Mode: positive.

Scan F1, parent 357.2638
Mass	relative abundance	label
55.055	33	C4H7+
69.071	64	C5H9+
81.071	100	C6H9+
93.071	47	C7H9+
95.086	69	C7H11+
97.102	49	C7H13+
107.086	38	C8H11+
109.102	31	C8H13+
121.102	34	C9H13+
123.117	46	C9H15+
139.112	39	C9H15O+
157.122	35	C9H17O2+
303.232	42	C20H31O2+ (3 H2O lost)
321.242	76
Likely formula C20H36O5 ([M+H]+, ion C20H37O5+). Confidence 0.75. CE 27.5.

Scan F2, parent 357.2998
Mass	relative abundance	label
55.055	78	C4H7+
57.071	58	C4H9+
67.055	64	C5H7+
69.071	95	C5H9+
81.071	99	C6H9+
83.086	71	C6H11+
93.071	58	C7H9+
95.086	100	C7H11+
107.086	44	C8H11+
121.102	83	C9H13+
135.117	68	C10H15+
247.243	67	C18H31+
265.253	83	C18H33O+ (C3H8O3 lost)
339.289	83
A weak lead: MG 18:1, C21H40O4, [M+H]+. Confidence 0.51. CE 27.5.

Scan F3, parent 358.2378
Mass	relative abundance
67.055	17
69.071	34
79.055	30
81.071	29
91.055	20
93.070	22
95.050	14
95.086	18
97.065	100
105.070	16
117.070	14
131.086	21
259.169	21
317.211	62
Small ions: 131.086 C10H11+, 117.070 C9H9+, 105.070 C8H9+, 97.065 C6H9O+, 95.086 C7H11+, 95.050 C6H7O+, 93.070 C7H9+, 91.055 C7H7+, 81.071 C6H9+. Often a marker: 91.055 (benzyl or tropylium); isomers are possible. CE 27.5.

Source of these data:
Organism listed for the study: Canna indica
Instrument: Q Exactive
Dataset: Reference metabolome of Canna indica, several tissues, redundant spectra removed
